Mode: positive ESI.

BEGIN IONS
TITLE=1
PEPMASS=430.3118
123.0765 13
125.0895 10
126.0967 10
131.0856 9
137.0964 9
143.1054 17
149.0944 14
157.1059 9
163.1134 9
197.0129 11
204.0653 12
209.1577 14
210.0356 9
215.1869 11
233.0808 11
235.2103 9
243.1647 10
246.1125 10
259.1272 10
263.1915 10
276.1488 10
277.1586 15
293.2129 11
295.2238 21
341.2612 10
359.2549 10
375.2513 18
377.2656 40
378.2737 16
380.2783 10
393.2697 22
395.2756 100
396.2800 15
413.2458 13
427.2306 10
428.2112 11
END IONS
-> Ion formula probably C23H44NO6+. A better scan would help confirm this. (p = 0.70). Retention 4.5 min.
Annotated peaks: 395.2756 = C23H39O5+ (H2O + NH3 lost); 380.2783 = C22H38NO4+ (CH6O2 lost); 377.2656 = C23H37O4+ (2 H2O + NH3 lost); 359.2549 = C23H35O3+ (H9NO3 lost); 295.2238 = C18H31O3+; 149.0944 = C10H13O+; 143.1054 = C8H15O2+; 137.0964 = C9H13O+; 131.0856 = C10H11+

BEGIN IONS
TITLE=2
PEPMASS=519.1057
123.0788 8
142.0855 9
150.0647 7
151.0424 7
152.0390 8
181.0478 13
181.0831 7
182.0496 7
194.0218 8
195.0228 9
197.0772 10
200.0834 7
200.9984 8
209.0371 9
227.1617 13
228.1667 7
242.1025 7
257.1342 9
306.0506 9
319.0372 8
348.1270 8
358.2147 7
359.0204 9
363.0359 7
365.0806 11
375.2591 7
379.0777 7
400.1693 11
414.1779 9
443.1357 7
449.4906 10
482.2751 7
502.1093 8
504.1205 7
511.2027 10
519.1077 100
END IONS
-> Ion formula probably C22H24NaO13+. Another ion of the same compound would help confirm this. Retention 2.9 min.

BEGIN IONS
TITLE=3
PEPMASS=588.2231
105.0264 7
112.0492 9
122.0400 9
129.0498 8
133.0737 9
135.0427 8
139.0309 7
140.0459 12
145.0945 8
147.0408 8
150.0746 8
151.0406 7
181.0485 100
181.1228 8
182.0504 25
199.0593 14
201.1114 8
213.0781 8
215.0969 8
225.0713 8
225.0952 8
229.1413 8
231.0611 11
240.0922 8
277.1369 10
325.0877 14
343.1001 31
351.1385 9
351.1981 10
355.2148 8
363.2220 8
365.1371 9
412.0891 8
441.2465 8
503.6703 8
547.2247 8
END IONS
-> Ion formula probably C26H38NO14+. Another ion of the same compound would help confirm this. (p = 0.62). Retention 2.6 min.
Annotated peaks: 441.2465 = C23H37O8+; 412.0891 = C17H18NO11+; 351.1981 = C16H31O8+; 351.1385 = C18H23O7+; 343.1001 = C15H19O9+; 325.0877 = C15H17O8+; 229.1413 = C12H21O4+; 225.0952 = C8H17O7+; 201.1114 = C10H17O4+; 199.0593 = C9H11O5+; 181.1228 = C11H17O2+; 181.0485 = C9H9O4+; 150.0746 = C5H12NO4+; 135.0427 = C8H7O2+

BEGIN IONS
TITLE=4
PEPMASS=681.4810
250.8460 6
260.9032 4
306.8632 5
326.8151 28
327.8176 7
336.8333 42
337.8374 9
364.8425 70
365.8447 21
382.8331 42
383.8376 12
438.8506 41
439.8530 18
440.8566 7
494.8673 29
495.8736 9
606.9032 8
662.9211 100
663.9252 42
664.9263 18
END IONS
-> Ion formula probably C42H67NO4P+. What was isolated is the M+1 isotope of that ion. Retention 9.0 min.

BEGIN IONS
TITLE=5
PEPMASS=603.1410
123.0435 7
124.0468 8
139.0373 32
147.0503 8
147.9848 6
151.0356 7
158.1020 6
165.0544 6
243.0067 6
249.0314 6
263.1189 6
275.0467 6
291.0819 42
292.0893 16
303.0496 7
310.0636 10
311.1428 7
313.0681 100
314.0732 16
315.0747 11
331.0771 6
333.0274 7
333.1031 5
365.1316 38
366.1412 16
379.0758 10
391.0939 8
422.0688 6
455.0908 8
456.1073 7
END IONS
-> Ion formula probably C30H28NaO12+. Another ion of the same compound would help confirm this. (p = 0.54). Retention 2.0 min.
Annotated peaks: 303.0496 = C15H11O7+; 165.0544 = C9H9O3+; 151.0356 = C6H8NaO3+; 123.0435 = C7H7O2+

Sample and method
Source: Homo sapiens
MS platform: maXis
Material: skin swab
Data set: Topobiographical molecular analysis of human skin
